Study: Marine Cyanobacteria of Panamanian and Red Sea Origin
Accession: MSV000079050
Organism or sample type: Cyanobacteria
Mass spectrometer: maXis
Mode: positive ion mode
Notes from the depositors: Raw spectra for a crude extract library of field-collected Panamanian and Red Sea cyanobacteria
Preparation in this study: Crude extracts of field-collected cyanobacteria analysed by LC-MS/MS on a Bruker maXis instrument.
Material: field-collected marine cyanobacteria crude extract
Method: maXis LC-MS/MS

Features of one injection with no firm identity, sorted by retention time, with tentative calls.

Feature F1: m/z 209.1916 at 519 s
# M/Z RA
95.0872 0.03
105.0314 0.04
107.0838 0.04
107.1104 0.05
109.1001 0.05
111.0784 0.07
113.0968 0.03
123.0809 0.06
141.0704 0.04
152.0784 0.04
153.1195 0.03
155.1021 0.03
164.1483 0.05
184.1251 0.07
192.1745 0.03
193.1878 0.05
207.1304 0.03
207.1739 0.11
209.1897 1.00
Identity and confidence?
Best ion formula, uncertain: C14H25O+. A better scan would help confirm this.

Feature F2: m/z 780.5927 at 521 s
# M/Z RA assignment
104.1077 0.04
124.9993 0.09 C2H6O4P+
184.0743 1.00
185.0781 0.04
186.0785 0.07
271.1530 0.06
441.2857 0.04
507.3111 0.07
523.4242 0.06 C32H60O3P+
571.8283 0.05
597.5105 0.06
777.6542 0.09
778.6341 0.04
780.5880 0.33 C45H83NO7P+ precursor
What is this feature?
C45H83NO7P+; most likely C45H82NO7P as [M+H]+. No structure assigned.
Candidates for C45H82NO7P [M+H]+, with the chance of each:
  CCCCCC=CCC=CCCCCCCCC(=O)CC(COC(=O)CCCCCCCC=CCC=CCCCCC)COP(=O)([O-])OCC[N+](C)(C)C 5%
  none of these 95%

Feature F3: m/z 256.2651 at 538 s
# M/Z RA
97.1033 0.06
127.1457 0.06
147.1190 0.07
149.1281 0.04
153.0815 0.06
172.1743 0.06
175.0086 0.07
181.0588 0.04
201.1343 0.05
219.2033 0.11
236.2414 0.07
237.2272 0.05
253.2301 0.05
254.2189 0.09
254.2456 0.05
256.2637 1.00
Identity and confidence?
Best ion formula, uncertain: C16H34NO+. A better scan would help confirm this.

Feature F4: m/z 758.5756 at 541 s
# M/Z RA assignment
136.0815 0.05
184.0730 1.00 C5H15NO4P+
185.0753 0.04
197.0828 0.06 C10H13O4+
211.1743 0.05
227.1285 0.06 C12H19O4+
311.2577 0.08 C19H35O3+
337.1216 0.04
399.2765 0.07
407.2386 0.07
427.2519 0.05
428.2497 0.04
430.2425 0.04
478.3263 0.05 C24H49NO6P+
613.5476 0.05
741.8647 0.05
754.5651 0.07
756.5345 0.06
756.6017 0.04
758.5665 0.18 C42H81NO8P+ precursor
Identity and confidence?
Best ion formula, uncertain: C42H81NO8P+.

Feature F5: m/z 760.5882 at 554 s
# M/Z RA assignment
116.9168 0.06
124.9994 0.05 C2H6O4P+
155.1803 0.05 C11H23+
168.0760 0.04
184.0737 1.00
185.0778 0.14
325.2839 0.04
372.2274 0.05
404.7677 0.05
405.2907 0.04
421.2477 0.04
422.2578 0.09
423.2617 0.05
427.2442 0.03
442.2609 0.06 C19H41NO8P+
457.2746 0.03
479.2594 0.04
497.3441 0.04
603.5210 0.03
758.5701 0.16
758.6818 0.04
760.5855 0.31 C42H83NO8P+ precursor
What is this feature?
C42H83NO8P+; most likely C42H82NO8P as [M+H]+. No structure assigned.

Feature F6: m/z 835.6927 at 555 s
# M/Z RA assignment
124.9983 0.09
146.9810 0.03
168.1086 0.05
184.0725 1.00 C5H15NO4P+
185.0769 0.07
335.1805 0.03
421.2587 0.07
504.3364 0.04
523.3250 0.03
553.2556 0.05
651.5273 0.15 C36H76O7P+
652.5350 0.06 C35H75NO7P+
653.5417 0.05 C36H78O7P+
657.4998 0.03
833.6713 0.05
835.6880 0.35 C46H96N2O8P+ precursor
What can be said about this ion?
Ion formula C46H96N2O8P+; adduct and structure open.

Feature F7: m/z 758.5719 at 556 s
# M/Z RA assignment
97.1014 0.05 C7H13+
117.9987 0.05
124.9981 0.08 C2H6O4P+
168.0755 0.03
184.0728 1.00 C5H15NO4P+
185.0762 0.14
187.1435 0.04
292.2645 0.03
343.2610 0.05 C23H35O2+
369.3036 0.06
421.2563 0.04
422.2600 0.04
447.2939 0.03
541.3732 0.03
564.4989 0.05 C35H66NO4+
575.5173 0.07
582.4943 0.04
614.5562 0.06
623.5194 0.05
755.4030 0.04
756.6118 0.03
758.5660 0.45 C42H81NO8P+ precursor
Annotation?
Tentatively the lipid PC 34:2 (C42H80NO8P, [M+H]+).

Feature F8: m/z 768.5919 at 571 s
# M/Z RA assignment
184.0733 1.00 C5H15NO4P+
185.0802 0.12 C9H13O4+
191.1891 0.08
195.0057 0.05
337.1214 0.06
338.1128 0.05
412.2803 0.07
430.3000 0.09
585.4554 0.08
585.5184 0.10
586.5163 0.09
625.5236 0.05
720.4997 0.08
764.6328 0.08
765.3996 0.06
765.5714 0.09
766.5679 0.13
768.5901 0.38 C44H83NO7P+ precursor
Annotation?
Best ion formula, uncertain: C44H83NO7P+. Class: Glycerophospholipids.

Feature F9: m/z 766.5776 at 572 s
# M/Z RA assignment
184.0738 1.00
185.0798 0.14
299.3050 0.07
326.2588 0.07
339.2912 0.04 C21H39O3+
340.2445 0.05 C19H34NO4+
431.3122 0.05
436.3294 0.07
482.3682 0.06
499.2888 0.06
575.5175 0.04
585.4440 0.08
585.5272 0.06 C39H69O3+
623.5436 0.06
625.5543 0.05 C42H73O3+
763.5067 0.09
764.5076 0.04
764.5750 0.08
764.6693 0.10
766.5764 0.22 C44H81NO7P+ precursor
Annotation?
Best ion formula, uncertain: C44H81NO7P+.

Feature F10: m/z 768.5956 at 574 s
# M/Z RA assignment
140.0918 0.07
184.0736 1.00
185.0747 0.05
240.1292 0.09
252.2261 0.06
357.2760 0.05 C24H37O2+
430.2817 0.08
435.2697 0.04
463.3047 0.09
585.5196 0.08
586.5256 0.06
625.5317 0.04 C38H74O4P+
684.4930 0.06 C38H71NO7P+
765.5641 0.04
766.5685 0.20
766.6696 0.07
768.5853 0.22 C44H83NO7P+ precursor
What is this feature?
Tentatively the lipid PC O-36:4 (C44H82NO7P, [M+H]+).

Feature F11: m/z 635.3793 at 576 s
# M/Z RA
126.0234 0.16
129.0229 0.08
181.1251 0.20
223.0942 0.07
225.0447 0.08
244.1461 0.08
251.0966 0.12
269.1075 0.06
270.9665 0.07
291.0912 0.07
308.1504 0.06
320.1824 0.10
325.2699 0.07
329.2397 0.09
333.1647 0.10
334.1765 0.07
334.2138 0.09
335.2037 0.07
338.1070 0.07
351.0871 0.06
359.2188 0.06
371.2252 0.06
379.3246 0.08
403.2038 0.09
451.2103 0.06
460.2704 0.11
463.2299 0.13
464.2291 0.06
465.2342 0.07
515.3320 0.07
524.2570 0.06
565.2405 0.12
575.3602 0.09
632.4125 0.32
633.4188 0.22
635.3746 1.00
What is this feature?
Best ion formula, uncertain: C33H56NaO10+. A better scan would help confirm this.

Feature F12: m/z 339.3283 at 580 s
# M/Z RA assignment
97.0614 0.10
97.1031 0.11 C7H13+
107.0850 0.15 C8H11+
109.0996 0.19 C8H13+
111.0820 0.08 C7H11O+
111.1158 0.18 C8H15+
121.1014 0.24 C9H13+
125.0960 0.07 C8H13O+
129.0921 0.07 C7H13O2+
135.1169 0.15 C10H15+
137.1337 0.07 C10H17+
139.1115 0.09 C9H15O+
149.1311 0.12 C11H17+
151.1505 0.08
153.1255 0.10
163.1477 0.19 C12H19+
167.1418 0.11 C11H19O+
177.1630 0.11 C13H21+
178.1626 0.08
181.1577 0.09 C12H21O+
182.1614 0.08
185.1559 0.07 C11H21O2+
191.1779 0.14
195.1737 0.17 C13H23O+
199.1702 0.06 C12H23O2+
209.1927 0.13
233.2254 0.07
237.2198 0.07 C16H29O+
251.2415 0.06
269.2514 0.06
298.2241 0.07
303.3043 0.40 C22H39+
321.3166 0.39 C22H41O+
322.3175 0.14
337.1044 1.00
337.2016 0.23
Which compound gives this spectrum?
C22H43O2+; most likely C22H42O2 as [M+H]+. No structure assigned.

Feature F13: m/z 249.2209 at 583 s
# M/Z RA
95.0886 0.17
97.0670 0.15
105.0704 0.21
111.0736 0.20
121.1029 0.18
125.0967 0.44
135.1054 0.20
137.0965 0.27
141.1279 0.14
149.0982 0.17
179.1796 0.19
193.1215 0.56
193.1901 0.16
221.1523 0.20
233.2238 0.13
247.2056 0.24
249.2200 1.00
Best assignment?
Best ion formula, uncertain: C15H30NaO+. This ion alone may not settle the call.

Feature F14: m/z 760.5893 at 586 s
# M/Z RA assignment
123.1147 0.05
125.0000 0.08 C2H6O4P+
163.0112 0.04
168.0775 0.08 C5H15NO3P+
177.1107 0.04
184.0737 1.00
185.0737 0.05
186.0805 0.03
198.9709 0.03
334.3074 0.04 C22H40NO+
337.1129 0.03
359.2562 0.03
383.2194 0.03
399.2536 0.03
445.3146 0.05
478.2773 0.04
575.5308 0.05
593.5141 0.04
603.5303 0.03
757.5306 0.04
758.5679 0.26
760.5804 0.33 C42H83NO8P+ precursor
Which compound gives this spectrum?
C42H83NO8P+; most likely C42H82NO8P as [M+H]+. No structure assigned.

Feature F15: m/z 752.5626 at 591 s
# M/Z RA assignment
95.0835 0.08
105.0676 0.11
121.0953 0.11
121.1099 0.09
146.9822 0.09
161.1277 0.13
165.1257 0.08 C11H17O+
171.1210 0.09
184.0730 0.37 C5H15NO4P+
185.0746 0.12
191.7892 0.09
203.1764 0.17
294.3080 0.11
305.1549 0.08
328.3312 0.08
330.2793 0.09 C22H36NO+
331.2820 0.10 C19H39O4+
361.2744 0.55 C23H37O3+
362.2742 0.15
381.2947 0.11
391.4668 0.08
392.2905 0.39
393.2946 0.18
450.1505 0.09
484.2840 0.10 C25H43NO6P+
485.2755 0.11
564.5446 0.08 C40H70N+
609.5157 0.14
611.5364 1.00 C41H71O3+
612.5420 0.38
613.5537 0.26
614.5443 0.08
749.5359 0.79
750.4185 0.08
750.5384 0.65
752.5562 0.99 C43H79NO7P+ precursor
What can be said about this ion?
Best ion formula, uncertain: C43H79NO7P+.

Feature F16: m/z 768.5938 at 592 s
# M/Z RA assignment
168.0755 0.05
184.0734 1.00 C5H15NO4P+
185.0768 0.09
188.1177 0.04
204.0847 0.08
249.1168 0.05
258.1992 0.06
381.3223 0.06
411.7477 0.06
415.2925 0.04
427.6573 0.06
451.0708 0.07
585.5220 0.06
625.5451 0.07
627.5620 0.04
752.5275 0.06
764.4883 0.09
764.5541 0.04
766.5693 0.24
768.5858 0.21 C44H83NO7P+ precursor
Annotation?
Tentatively the lipid PC O-36:4 (C44H82NO7P, [M+H]+).
